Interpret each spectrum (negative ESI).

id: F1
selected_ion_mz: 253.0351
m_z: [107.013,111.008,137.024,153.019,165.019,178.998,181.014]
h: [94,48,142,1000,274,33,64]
assignment: [null,"C5H3O3- loss of C6H6O4","C7H5O3- loss of C4H4O4","C7H5O4- loss of C4H4O3","C8H5O4- loss of C3H4O3",null,"C8H5O5- loss of C3H4O2"]
Ion formula probably C11H9O7-.

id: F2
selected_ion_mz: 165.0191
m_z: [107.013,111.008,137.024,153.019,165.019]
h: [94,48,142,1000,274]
assignment: [null,"C5H3O3- loss of C3H2O","C7H5O3- loss of CO",null,"C8H5O4- precursor"]
Ion C8H5O4-, likely [M-H]- of C8H6O4; structure open.
Chance of each structure for C8H6O4 [M-H]-: O=C1COc2c1ccc(O)c2O 0.15; 6-hydroxy-1,3-benzodioxole-4-carbaldehyde, O=Cc1cc(O)cc2c1OCO2 0.07; O=Cc1cc2c(cc1O)OCO2 0.04; O=C1COc2ccc(O)c(O)c21 (in silico) 0.03; other 0.71

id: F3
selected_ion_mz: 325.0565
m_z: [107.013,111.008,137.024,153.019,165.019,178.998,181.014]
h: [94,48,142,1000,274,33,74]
assignment: [null,"C5H3O3-","C7H5O3- loss of C7H8O6","C7H5O4- loss of C7H8O5","C8H5O4- loss of C6H8O5",null,"C8H5O5- loss of C6H8O4"]
Ion formula probably C14H13O9-.
Chance of each structure for C14H14O9 [M-H]-: C=C(C)C(=O)OCC(=O)OC1C2OC(=O)C3C2OC1C3C(=O)O 0.13; other 0.87

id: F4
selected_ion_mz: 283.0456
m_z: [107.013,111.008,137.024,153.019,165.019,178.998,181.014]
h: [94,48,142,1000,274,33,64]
assignment: [null,"C5H3O3- loss of C7H8O5","C7H5O3- loss of C5H6O5","C7H5O4- loss of C5H6O4","C8H5O4- loss of C4H6O4",null,"C8H5O5- loss of C4H6O3"]
Ion formula probably C12H11O8-.
Chance of each structure for C12H12O8 [M-H]-: [6-(diacetyloxymethyl)-2-oxopyran-3-yl] acetate, CC(=O)Oc1ccc(C(OC(C)=O)OC(C)=O)oc1=O 0.11; other 0.89

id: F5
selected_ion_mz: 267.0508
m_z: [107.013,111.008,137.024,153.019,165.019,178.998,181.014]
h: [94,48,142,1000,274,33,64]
assignment: [null,"C5H3O3- loss of C7H8O4","C7H5O3- loss of C5H6O4","C7H5O4- loss of C5H6O3","C8H5O4- loss of C4H6O3",null,"C8H5O5- loss of C4H6O2"]
Ion formula probably C12H11O7-.

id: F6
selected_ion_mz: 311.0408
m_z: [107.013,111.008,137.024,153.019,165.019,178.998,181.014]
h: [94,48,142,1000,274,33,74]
assignment: [null,"C5H3O3-","C7H5O3- loss of C6H6O6","C7H5O4- loss of C6H6O5","C8H5O4- loss of C5H6O5",null,"C8H5O5- loss of C5H6O4"]
Ion formula probably C13H11O9-.

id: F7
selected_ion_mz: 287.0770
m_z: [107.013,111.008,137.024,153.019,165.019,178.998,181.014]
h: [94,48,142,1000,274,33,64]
assignment: [null,"C5H3O3- loss of C7H12O5","C7H5O3- loss of C5H10O5","C7H5O4- loss of C5H10O4","C8H5O4- loss of C4H10O4",null,"C8H5O5- loss of C4H10O3"]
Ion formula probably C12H15O8-.

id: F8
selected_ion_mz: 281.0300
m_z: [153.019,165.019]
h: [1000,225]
assignment: ["C7H5O4- loss of C5H4O4","C8H5O4- loss of C4H4O4"]
Ion formula probably C12H9O8-.

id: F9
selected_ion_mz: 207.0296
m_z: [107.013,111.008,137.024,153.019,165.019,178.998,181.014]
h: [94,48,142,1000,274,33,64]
assignment: [null,"C5H3O3- loss of C5H4O2","C7H5O3- loss of C3H2O2","C7H5O4- loss of C3H2O","C8H5O4- loss of C2H2O",null,"C8H5O5- loss of C2H2"]
Ion formula probably C10H7O5-.
Chance of each structure for C10H8O5 [M-H]-: 2-formyl-2,3-dihydro-1,4-benzodioxine-6-carboxylic acid, O=CC1COc2cc(C(=O)O)ccc2O1 0.14; other 0.86

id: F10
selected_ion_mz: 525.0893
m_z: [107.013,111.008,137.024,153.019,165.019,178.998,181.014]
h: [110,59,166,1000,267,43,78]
assignment: [null,"C5H3O3-","C7H5O3-","C7H5O4-","C8H5O4-",null,"C8H5O5-"]
Ion formula probably C22H21O15-.

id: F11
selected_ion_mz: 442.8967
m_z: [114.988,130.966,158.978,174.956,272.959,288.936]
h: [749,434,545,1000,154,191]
Reads as inorganic or metal-containing ion.

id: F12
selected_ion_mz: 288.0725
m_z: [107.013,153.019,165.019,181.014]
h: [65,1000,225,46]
assignment: [null,"C7H5O4- loss of C4H9NO4","C8H5O4- loss of C3H9NO4","C8H5O5- loss of C3H9NO3"]
Ion formula probably C11H14NO8-.

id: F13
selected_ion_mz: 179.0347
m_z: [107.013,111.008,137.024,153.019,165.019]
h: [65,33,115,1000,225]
assignment: [null,null,"C7H5O3- loss of C2H2O","C7H5O4- loss of C2H2","C8H5O4- loss of CH2"]
Ion C9H7O4-, likely [M-H]- of C9H8O4; structure open.
Chance of each structure for C9H8O4 [M-H]-: Oc1cc(CC2CO2)c(O)c2c1O2 0.07; 3-hydroxy-6-(hydroxymethyl)-2-prop-2-ynylpyran-4-one, C#CCc1oc(CO)cc(=O)c1O 0.03; other 0.90
